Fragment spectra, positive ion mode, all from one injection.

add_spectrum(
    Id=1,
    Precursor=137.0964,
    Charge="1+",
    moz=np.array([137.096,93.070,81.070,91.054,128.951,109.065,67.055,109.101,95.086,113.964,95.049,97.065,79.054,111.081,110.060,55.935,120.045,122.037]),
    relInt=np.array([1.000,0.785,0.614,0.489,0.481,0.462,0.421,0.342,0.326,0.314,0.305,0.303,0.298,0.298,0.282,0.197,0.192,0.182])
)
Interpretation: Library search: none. Formula: undetermined. Neutral losses: CO to 109.101, C2H4 to 109.065, C2H2O to 95.086, C2H6O to 91.054. Fragments with one fitting formula: 93.070 C7H9+, 91.054 C7H7+, 81.070 C6H9+. Commonly read as 91.054 (benzyl or tropylium), though other structures fit. Retention 1.8 min.

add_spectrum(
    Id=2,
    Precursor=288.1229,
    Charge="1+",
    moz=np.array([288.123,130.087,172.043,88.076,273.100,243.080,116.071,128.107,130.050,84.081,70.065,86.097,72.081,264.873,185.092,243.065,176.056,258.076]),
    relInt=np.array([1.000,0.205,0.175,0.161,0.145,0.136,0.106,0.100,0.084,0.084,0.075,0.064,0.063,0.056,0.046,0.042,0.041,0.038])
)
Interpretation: Tentative composition C16H18NO4+. This scan alone may not settle the call. Retention 1.8 min.

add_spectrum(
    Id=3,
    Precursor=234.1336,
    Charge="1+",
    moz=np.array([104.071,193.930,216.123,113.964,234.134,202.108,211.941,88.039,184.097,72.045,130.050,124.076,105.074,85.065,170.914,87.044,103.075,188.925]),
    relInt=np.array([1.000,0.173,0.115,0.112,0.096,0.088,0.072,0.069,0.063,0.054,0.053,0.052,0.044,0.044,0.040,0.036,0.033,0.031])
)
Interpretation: [M+H]+ of C10H19NO5; best candidate, uncertain: Methyl pantothenate, COC(=O)CCNC(=O)C(O)C(C)(C)CO. Likely class: Carboxylic acids and derivatives. Retention 1.8 min.
Ranked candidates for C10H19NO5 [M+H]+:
Methyl pantothenate, COC(=O)CCNC(=O)C(O)C(C)(C)CO (0.54)
something else (0.46)

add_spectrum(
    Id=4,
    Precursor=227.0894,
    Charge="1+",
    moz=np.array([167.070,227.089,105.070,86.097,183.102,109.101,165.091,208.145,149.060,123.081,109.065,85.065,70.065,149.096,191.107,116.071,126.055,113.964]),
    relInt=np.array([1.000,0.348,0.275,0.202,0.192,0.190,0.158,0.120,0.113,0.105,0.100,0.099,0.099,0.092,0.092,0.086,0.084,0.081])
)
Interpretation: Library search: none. Formula: undetermined. Fragments with one fitting formula: 116.071 C5H10NO2+, 85.065 C5H9O+, 70.065 C4H8N+. Retention 1.8 min.

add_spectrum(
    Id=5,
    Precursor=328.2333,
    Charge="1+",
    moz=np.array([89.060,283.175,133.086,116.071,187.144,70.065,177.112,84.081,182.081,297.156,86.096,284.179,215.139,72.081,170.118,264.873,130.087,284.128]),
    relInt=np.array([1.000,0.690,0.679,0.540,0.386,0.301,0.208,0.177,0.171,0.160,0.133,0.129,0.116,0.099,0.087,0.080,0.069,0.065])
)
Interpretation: Tentative composition C14H34NO7+. Retention 1.8 min.

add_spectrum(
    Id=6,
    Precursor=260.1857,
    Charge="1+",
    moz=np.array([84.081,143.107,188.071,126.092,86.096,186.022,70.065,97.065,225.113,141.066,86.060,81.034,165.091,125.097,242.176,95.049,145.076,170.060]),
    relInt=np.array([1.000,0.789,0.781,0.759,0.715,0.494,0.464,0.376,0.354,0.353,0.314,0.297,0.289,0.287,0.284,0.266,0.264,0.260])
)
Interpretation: Tentative composition C13H26NO4+. This scan alone may not settle the call. Retention 1.8 min.

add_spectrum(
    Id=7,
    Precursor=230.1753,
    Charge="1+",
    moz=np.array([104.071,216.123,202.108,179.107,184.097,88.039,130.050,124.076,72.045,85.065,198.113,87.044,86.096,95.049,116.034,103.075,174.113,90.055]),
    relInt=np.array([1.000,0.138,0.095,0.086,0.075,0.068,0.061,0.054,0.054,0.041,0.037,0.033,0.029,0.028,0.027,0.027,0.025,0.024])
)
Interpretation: Ion C12H24NO3+, likely [M+H]+ of C12H23NO3; structure open. Likely class: Carboxylic acids and derivatives. Retention 1.8 min.

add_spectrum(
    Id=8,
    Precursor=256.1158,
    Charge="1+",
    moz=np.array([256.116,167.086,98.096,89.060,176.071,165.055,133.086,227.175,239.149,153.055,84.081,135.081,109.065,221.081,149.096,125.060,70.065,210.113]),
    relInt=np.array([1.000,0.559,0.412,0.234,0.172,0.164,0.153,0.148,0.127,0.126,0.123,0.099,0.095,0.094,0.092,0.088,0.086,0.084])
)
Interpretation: Tentative composition C16H18NS+. This scan alone may not settle the call. Retention 1.8 min.

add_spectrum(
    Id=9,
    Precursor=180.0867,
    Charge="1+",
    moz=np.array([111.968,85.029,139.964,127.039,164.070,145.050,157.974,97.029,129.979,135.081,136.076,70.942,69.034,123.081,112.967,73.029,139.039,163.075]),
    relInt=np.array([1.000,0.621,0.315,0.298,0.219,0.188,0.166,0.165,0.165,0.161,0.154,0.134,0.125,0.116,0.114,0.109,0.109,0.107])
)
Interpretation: Ion C6H14NO5+, likely [M+NH4]+ of C6H10O5; structure open. Much of the strong signal is not assigned to this ion. Retention 1.8 min.

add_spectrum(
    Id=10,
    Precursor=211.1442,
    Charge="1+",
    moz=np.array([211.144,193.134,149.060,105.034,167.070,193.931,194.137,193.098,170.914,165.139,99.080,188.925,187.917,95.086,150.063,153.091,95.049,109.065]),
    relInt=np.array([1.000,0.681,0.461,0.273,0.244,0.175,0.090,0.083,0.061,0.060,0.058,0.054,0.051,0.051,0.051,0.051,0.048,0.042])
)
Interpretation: Composition C11H19N2O2+; not identified further. Retention 1.8 min.

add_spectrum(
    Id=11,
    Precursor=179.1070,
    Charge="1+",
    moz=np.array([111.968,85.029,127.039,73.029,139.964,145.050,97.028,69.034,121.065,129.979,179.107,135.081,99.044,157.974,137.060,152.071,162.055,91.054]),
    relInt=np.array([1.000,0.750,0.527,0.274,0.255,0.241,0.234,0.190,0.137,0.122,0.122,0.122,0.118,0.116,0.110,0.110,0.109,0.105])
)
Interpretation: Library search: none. Formula: undetermined. Neutral losses: C3H6 to 137.060. Fragments with one fitting formula: 97.028 C5H5O2+, 85.029 C4H5O2+, 73.029 C3H5O2+. Retention 1.8 min.

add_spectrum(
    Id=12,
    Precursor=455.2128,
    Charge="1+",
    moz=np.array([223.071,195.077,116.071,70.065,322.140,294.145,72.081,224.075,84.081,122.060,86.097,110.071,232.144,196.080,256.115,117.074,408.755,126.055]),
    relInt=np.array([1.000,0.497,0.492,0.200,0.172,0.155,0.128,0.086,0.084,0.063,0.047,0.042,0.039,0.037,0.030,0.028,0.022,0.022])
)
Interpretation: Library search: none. Formula: undetermined. Fragments with one fitting formula: 116.071 C5H10NO2+, 72.081 C4H10N+, 70.065 C4H8N+. Commonly read as 70.065 (proline immonium), though other structures fit. Retention 1.9 min.

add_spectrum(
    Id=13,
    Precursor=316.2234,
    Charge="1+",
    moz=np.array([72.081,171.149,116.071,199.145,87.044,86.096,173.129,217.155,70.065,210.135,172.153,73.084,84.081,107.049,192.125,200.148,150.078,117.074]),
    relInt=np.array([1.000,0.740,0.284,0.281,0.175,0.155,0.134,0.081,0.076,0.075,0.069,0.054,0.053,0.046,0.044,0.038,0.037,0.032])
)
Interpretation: [M+H]+ of C15H29N3O4; a weak lead is CC(C)C(N)C(=O)NC(C(=O)NC(C(=O)O)C(C)C)C(C)C or something close to it. Likely class: Polypeptides. Retention 1.9 min.
Ranked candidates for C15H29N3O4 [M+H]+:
CC(C)C(N)C(=O)NC(C(=O)NC(C(=O)O)C(C)C)C(C)C (0.70)
something else (0.30)

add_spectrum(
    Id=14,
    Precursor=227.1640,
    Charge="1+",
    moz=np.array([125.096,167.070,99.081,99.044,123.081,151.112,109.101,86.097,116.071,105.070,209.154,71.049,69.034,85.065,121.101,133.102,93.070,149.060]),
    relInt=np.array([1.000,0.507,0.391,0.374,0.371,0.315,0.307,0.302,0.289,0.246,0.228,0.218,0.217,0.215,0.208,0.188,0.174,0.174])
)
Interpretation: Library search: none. Formula: undetermined. Neutral losses: H2O to 209.154. Fragments with one fitting formula: 125.096 C8H13O+, 99.081 C6H11O+, 99.044 C5H7O2+. Retention 1.9 min.

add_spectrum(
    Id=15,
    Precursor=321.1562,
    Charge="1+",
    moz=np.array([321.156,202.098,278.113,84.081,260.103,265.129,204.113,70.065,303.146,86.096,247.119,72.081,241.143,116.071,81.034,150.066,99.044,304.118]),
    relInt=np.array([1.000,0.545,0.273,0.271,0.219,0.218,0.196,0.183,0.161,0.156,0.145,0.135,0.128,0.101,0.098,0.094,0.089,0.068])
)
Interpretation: Tentative composition C15H21N4O4+. This scan alone may not settle the call. Retention 1.9 min.

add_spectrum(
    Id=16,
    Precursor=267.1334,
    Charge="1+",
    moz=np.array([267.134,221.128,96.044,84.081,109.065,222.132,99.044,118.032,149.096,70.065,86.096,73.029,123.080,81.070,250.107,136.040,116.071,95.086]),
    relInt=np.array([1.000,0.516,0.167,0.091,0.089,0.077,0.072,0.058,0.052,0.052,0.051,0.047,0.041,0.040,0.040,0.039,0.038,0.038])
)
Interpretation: Ion C13H19N2O4+, likely [M+H]+ of C13H18N2O4; structure open. This scan alone may not settle the call. Retention 1.9 min.

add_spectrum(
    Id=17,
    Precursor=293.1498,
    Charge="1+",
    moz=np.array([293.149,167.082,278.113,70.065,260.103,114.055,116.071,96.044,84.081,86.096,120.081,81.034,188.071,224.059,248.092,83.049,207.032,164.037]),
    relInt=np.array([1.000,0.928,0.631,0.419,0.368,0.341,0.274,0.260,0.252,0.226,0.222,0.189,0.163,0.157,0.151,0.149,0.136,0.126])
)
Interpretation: Tentative composition C15H21N2O4+. Retention 1.9 min.

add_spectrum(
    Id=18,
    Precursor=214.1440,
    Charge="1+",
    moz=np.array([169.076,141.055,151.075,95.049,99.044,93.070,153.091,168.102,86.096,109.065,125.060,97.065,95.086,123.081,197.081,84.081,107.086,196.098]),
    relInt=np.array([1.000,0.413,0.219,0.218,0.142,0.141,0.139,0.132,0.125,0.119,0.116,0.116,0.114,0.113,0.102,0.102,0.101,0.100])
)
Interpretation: Ion C11H20NO3+, likely [M+NH4]+ of C11H16O3; structure open. Retention 1.9 min.

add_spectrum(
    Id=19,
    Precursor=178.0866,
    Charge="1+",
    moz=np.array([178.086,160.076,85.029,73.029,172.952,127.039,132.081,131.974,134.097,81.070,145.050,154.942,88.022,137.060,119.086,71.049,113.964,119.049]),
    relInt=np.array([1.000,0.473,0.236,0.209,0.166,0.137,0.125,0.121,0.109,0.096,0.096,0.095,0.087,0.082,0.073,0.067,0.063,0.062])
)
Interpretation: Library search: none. Formula candidates: C10H12NO2+ (62% of fragment height). Neutral losses: H2O to 160.076, CO2 to 134.097, CH2O2 to 132.081. Fragments with one fitting formula: 132.081 C9H10N+, 85.029 C4H5O2+, 73.029 C3H5O2+. Retention 1.9 min.

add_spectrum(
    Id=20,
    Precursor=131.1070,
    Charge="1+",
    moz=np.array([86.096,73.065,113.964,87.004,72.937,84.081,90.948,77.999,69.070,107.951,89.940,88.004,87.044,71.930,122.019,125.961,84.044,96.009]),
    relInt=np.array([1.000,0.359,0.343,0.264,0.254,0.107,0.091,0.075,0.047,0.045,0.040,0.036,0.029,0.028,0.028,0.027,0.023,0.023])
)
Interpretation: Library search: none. Formula: undetermined. Fragments with one fitting formula: 86.096 C5H12N+, 84.081 C5H10N+, 73.065 C4H9O+. Commonly read as 86.096 (leucine or isoleucine immonium), though other structures fit. Retention 1.9 min.

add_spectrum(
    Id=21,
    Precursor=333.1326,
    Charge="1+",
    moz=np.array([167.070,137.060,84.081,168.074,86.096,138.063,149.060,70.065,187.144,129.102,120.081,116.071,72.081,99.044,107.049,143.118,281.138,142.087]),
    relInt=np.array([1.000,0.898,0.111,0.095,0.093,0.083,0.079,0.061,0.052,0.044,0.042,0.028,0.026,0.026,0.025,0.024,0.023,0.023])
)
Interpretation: The ion at 167.070 would be the monomer if this is a proton-bound dimer. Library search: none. Formula: undetermined. Fragments with one fitting formula: 137.060 C8H9O2+, 86.096 C5H12N+, 84.081 C5H10N+. Retention 1.9 min.

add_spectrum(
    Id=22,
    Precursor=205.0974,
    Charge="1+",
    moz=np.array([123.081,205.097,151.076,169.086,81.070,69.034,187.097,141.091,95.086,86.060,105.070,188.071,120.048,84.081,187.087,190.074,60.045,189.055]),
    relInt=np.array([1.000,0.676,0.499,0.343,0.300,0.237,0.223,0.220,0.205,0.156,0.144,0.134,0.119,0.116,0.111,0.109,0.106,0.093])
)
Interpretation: Ion C11H13N2O2+, likely [M+H]+ of C11H12N2O2; structure open. Retention 1.9 min.

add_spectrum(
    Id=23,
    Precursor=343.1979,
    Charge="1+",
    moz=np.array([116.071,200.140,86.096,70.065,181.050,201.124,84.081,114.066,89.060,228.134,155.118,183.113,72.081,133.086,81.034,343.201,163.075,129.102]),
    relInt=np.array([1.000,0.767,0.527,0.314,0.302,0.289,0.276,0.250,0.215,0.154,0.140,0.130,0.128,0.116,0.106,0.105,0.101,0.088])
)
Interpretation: Ion C15H27N4O5+, likely [M+H]+ of C15H26N4O5; structure open. Retention 1.9 min.

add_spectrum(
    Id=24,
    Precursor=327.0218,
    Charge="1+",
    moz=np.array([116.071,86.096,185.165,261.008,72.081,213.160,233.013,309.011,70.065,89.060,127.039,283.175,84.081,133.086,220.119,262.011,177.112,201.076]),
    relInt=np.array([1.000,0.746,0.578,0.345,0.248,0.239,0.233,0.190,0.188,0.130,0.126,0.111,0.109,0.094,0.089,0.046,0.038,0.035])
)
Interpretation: Tentative composition C11H11N4O4S2+. This scan alone may not settle the call. Retention 1.9 min.

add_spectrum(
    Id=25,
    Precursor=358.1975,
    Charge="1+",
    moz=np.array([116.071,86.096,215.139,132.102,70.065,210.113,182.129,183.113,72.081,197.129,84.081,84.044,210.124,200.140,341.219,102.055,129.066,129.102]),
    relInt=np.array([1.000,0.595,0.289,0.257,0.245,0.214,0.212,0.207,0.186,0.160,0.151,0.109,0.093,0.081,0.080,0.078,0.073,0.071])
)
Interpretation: [M+H]+ of C16H27N3O6; a weak lead is Glu-Leu-Pro, CC(C)CC(NC(=O)C(N)CCC(=O)O)C(=O)N1CCCC1C(=O)O or something close to it. Likely class: Carboxylic acids and derivatives. Retention 2.0 min.
Ranked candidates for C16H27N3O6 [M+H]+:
Glu-Leu-Pro, CC(C)CC(NC(=O)C(N)CCC(=O)O)C(=O)N1CCCC1C(=O)O (0.40)
Glu-Ile-Pro, CCC(C)C(NC(=O)C(N)CCC(=O)O)C(=O)N1CCCC1C(=O)O (0.05)
something else (0.55)

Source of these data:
Organism or sample type: Homo sapiens
MS platform: Q Exactive
Study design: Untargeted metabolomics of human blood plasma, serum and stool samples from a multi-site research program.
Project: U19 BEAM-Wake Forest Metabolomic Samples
